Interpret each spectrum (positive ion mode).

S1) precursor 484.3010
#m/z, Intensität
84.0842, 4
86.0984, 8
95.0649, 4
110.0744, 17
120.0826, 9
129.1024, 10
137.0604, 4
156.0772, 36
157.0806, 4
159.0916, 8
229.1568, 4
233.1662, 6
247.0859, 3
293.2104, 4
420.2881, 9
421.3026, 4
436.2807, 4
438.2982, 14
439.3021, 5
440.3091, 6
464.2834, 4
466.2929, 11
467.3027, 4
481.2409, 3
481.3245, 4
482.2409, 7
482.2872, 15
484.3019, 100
Losses from the precursor: H2O to 466.2929, CH2O2 to 438.2982, CH2O2 + H2O to 420.2881. Best ion formula, uncertain: C24H42N3O7+. This scan alone may not settle the call. Eluted at 4.3 min.

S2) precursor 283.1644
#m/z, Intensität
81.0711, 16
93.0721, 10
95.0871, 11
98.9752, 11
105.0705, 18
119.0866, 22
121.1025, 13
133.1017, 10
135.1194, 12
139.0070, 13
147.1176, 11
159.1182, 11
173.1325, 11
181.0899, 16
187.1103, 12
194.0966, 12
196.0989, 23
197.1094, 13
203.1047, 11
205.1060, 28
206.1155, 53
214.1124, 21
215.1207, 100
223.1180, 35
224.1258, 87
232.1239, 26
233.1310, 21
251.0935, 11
Fragments with one fitting formula: 121.1025 C9H13+, 119.0866 C9H11+, 105.0705 C8H9+, 95.0871 C7H11+, 81.0711 C6H9+. Eluted at 5.4 min.

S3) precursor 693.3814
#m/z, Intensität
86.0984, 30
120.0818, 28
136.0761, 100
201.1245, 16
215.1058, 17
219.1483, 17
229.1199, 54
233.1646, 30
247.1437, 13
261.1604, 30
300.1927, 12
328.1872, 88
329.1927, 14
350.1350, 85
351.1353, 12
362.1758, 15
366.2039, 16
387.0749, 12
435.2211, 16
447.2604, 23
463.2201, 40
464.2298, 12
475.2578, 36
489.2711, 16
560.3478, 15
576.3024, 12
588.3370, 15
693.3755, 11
Ion C33H53N6O10+, likely [M+H]+ of C33H52N6O10; structure open. Eluted at 4.2 min.

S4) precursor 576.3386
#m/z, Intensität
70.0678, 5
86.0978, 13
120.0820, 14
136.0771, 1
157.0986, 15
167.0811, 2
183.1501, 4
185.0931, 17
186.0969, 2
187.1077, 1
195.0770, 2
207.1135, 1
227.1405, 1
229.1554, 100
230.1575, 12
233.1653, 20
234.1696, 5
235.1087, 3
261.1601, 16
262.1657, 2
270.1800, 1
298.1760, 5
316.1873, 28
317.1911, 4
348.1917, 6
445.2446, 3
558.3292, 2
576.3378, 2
Fragments: 229.1554 C11H21N2O3+, 185.0931 C8H13N2O3+, 157.0986 C7H13N2O2+, 120.0820 C8H10N+. [M+H]+ of C29H45N5O7; a weak lead is CCC(C)C(NC(=O)C(CO)NC(=O)C1CCCN1C(=O)C(CC(C)C)NC(=O)C(N)Cc1ccccc1)C(=O)O or something close to it. Eluted at 4.1 min.

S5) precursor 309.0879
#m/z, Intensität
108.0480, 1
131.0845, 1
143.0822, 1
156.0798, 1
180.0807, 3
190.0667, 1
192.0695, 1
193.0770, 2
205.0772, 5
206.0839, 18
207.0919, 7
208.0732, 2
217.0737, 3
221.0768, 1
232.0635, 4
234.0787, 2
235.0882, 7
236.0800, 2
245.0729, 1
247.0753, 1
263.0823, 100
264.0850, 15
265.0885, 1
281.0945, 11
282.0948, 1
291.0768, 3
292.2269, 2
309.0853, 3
Losses from the precursor: CO to 281.0945, CH2O2 to 263.0823. Main product ions: 281.0945 C16H13N2O3+, 263.0823 C16H11N2O2+, 235.0882 C15H11N2O+, 207.0919 C14H11N2+. [M+H]+ of C17H12N2O4, probably Flazin, O=C(O)c1cc2c([nH]c3ccccc32)c(-c2ccc(CO)o2)n1. Eluted at 4.6 min.
Structure candidates for C17H12N2O4 [M+H]+, most likely first: Flazin, O=C(O)c1cc2c([nH]c3ccccc32)c(-c2ccc(CO)o2)n1: 81% | other: 19%

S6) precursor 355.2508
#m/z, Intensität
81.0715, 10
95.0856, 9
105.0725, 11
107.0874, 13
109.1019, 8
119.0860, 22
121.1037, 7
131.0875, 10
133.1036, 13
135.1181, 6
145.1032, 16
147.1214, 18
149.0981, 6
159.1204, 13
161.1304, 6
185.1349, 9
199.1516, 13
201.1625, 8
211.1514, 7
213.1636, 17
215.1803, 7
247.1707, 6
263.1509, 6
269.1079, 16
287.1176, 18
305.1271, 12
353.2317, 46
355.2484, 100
Best ion formula, uncertain: C20H35O5+. This scan alone may not settle the call. Eluted at 5.1 min.

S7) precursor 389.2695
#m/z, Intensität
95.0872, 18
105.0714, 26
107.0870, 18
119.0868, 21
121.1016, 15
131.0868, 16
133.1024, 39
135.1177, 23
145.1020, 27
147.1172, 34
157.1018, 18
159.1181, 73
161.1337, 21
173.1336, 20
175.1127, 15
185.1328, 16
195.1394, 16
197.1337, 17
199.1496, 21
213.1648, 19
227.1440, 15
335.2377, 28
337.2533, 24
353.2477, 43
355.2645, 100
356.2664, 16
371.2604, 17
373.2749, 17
Losses from the precursor: H2O to 371.2604, 2 H2O to 353.2477, 3 H2O to 335.2377. Composition C24H37O4+; not identified further. Likely class: Steroids and steroid derivatives. Eluted at 5.3 min.

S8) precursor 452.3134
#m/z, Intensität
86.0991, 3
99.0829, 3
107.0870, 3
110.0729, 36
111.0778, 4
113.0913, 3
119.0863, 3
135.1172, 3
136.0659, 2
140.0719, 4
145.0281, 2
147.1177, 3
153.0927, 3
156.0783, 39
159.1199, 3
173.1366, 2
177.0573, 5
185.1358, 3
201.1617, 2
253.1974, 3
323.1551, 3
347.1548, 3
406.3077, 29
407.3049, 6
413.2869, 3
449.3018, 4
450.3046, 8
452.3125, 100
Losses from the precursor: CH2O2 to 406.3077. Assigned ions: 406.3077 C23H40N3O3+, 156.0783 C6H10N3O2+, 110.0729 C5H8N3+. Ion C24H42N3O5+, likely [M+H]+ of C24H41N3O5; structure open. Eluted at 4.8 min.
Structure candidates for C24H41N3O5 [M+H]+, most likely first: O=C(O)CCCCCCCCCCCCCCCCC(=O)NC(Cc1cnc[nH]1)C(=O)O (in silico): 12% | O=C(CCCCCCCC1OC1CCCCCCCCO)NC(Cc1cnc[nH]1)C(=O)O (in silico): 4% | other: 84%

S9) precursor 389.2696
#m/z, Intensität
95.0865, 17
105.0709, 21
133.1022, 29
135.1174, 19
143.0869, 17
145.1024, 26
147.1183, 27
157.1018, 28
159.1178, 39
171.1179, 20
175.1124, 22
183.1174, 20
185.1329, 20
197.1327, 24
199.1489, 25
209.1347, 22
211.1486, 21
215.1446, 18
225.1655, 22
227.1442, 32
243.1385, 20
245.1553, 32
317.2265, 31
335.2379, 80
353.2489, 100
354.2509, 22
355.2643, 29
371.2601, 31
Losses from the precursor: H2O to 371.2601, 2 H2O to 353.2489, 3 H2O to 335.2379. Fragments: 353.2489 C24H33O2+, 335.2379 C24H31O+, 159.1178 C12H15+. [M+H-H2O]+ of C24H38O5; a weak lead is 7-Ketodeoxycholic acid, CC(CCC(=O)O)C1CCC2C3C(=O)CC4CC(O)CCC4(C)C3CC(O)C12C or something close to it. Likely class: Steroids and steroid derivatives. Eluted at 5.3 min.
Structure candidates, most likely first: 7-Ketodeoxycholic acid, CC(CCC(=O)O)C1CCC2C3C(=O)CC4CC(O)CCC4(C)C3CC(O)C12C as [M+H-H2O]+: 23% | CC(CCC(=O)O)C1CCC2C3=CCC4CC(O)CCC4(C)C3=CC(O)C21C as [M+H]+: 4% | other: 73%

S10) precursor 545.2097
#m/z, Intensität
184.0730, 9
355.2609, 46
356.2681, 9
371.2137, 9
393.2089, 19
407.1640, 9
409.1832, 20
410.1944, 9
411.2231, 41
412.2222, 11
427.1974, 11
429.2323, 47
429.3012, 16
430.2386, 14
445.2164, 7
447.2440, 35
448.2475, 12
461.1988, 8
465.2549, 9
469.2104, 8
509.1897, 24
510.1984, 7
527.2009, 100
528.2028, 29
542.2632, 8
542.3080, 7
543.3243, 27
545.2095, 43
Losses from the precursor: H2O to 527.2009, 2 H2O to 509.1897. Eluted at 5.1 min.

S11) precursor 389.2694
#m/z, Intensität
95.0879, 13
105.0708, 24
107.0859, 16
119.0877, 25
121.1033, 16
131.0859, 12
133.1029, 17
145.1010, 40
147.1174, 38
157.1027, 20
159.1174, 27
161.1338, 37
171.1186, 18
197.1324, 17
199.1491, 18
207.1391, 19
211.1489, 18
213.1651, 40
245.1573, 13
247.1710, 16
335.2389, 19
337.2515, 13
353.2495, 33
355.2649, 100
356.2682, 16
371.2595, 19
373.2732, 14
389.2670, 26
Losses from the precursor: H2O to 371.2595, 2 H2O to 353.2495, 3 H2O to 335.2389. Composition C24H37O4+; not identified further. Likely class: Steroids and steroid derivatives. Eluted at 5.6 min.

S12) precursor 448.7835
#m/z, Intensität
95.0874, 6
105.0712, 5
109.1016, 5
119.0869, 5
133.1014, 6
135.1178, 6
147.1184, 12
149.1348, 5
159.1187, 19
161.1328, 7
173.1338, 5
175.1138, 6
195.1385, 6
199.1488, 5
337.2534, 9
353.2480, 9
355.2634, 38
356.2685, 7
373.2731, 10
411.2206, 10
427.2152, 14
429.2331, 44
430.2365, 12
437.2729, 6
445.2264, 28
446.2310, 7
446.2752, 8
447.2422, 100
Fragments with one fitting formula: 159.1187 C12H15+, 147.1184 C11H15+, 135.1178 C10H15+, 105.0712 C8H9+, 95.0874 C7H11+. Eluted at 5.4 min.

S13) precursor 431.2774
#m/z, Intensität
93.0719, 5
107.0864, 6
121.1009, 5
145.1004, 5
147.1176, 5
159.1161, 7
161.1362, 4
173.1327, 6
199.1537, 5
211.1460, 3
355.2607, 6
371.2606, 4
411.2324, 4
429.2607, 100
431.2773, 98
Composition C24H40NaO5+; not identified further. This scan alone may not settle the call. Eluted at 5.4 min.

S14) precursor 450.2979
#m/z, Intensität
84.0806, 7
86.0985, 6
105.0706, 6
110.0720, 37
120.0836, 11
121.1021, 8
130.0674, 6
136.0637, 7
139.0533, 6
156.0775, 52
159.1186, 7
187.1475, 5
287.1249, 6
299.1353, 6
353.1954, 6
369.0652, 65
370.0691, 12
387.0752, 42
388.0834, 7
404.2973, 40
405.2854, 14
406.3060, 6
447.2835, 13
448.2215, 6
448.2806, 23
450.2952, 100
Fragments with one fitting formula: 159.1186 C12H15+, 121.1021 C9H13+, 105.0706 C8H9+, 84.0806 C5H10N+. Eluted at 4.6 min.

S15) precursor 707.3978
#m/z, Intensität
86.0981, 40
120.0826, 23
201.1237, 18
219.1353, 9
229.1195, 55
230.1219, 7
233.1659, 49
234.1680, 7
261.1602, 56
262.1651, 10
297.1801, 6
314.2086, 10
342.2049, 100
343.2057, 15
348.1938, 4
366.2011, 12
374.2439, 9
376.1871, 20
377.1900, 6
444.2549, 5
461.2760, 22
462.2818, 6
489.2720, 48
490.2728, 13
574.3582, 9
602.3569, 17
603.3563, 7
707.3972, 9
Assigned ions: 342.2049 C16H28N3O5+, 229.1195 C10H17N2O4+. Ion C34H55N6O10+, likely [M+H]+ of C34H54N6O10; structure open. Eluted at 4.4 min.

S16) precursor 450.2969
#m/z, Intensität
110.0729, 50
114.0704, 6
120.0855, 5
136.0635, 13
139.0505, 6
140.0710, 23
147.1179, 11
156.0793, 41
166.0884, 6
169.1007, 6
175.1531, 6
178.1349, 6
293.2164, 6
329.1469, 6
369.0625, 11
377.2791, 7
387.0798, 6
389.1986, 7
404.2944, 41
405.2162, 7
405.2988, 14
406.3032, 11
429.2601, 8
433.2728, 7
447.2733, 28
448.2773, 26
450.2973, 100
Losses from the precursor: NH3 to 433.2728, CH2O2 to 404.2944. Ion C24H40N3O5+, likely [M+H]+ of C24H39N3O5; structure open. This scan alone may not settle the call. Eluted at 4.7 min.

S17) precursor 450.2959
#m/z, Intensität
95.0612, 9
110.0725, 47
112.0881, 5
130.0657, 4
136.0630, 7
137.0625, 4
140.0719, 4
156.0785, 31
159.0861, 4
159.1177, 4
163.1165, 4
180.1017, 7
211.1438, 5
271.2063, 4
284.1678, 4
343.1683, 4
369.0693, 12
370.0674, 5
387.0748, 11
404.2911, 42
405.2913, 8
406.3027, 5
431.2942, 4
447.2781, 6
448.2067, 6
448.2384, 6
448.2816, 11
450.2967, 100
Losses from the precursor: CH2O2 to 404.2911. Ion C24H40N3O5+, likely [M+H]+ of C24H39N3O5; structure open. Likely class: Carboxylic acids and derivatives. Eluted at 4.7 min.

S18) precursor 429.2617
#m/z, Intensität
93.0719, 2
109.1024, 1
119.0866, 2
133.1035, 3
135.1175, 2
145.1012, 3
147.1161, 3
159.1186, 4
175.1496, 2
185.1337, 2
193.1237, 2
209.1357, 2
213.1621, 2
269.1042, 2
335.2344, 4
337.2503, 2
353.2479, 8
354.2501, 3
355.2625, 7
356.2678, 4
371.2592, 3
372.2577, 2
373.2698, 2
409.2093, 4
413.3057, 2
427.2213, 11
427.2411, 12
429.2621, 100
Losses from the precursor: C2H2O3 to 355.2625. Assigned ions: 355.2625 C22H36NaO2+, 337.2503 C22H34NaO+, 335.2344 C22H32NaO+, 185.1337 C14H17+, 159.1186 C12H15+, 145.1012 C11H13+. Ion C24H38NaO5+, likely [M+Na]+ of C24H38O5; structure open. Likely class: Steroids and steroid derivatives. Eluted at 5.3 min.
Structure candidates for C24H38O5 [M+Na]+, most likely first: CC(CCC(=O)O)C1CCC2C3C(=O)C(O)C4CC(O)CCC4(C)C3CCC12C: 6% | CC(CCC(=O)O)C1CCC2C3C(=CC(O)C12C)C1(C)CCC(O)CC1CC3O: 5% | other: 89%

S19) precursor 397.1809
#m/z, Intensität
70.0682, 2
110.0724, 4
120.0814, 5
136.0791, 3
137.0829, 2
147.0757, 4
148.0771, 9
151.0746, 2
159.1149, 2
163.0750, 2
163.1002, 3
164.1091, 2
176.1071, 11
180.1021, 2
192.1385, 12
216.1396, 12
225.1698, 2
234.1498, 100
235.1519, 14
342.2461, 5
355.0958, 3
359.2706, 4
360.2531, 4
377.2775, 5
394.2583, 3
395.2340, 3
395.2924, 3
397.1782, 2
Peaks explained: 234.1498 C14H20NO2+, 192.1385 C12H18NO+. Best ion formula, uncertain: C19H29N2O5S+. Likely class: Carboxylic acids and derivatives. Eluted at 4.2 min.

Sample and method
Sample origin: Mus musculus
MS platform: maXis
Study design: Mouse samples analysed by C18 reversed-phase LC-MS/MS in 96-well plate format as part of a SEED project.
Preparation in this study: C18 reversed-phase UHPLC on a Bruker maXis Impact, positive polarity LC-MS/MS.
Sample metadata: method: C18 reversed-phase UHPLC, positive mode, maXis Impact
Dataset: SEED - select analysis files
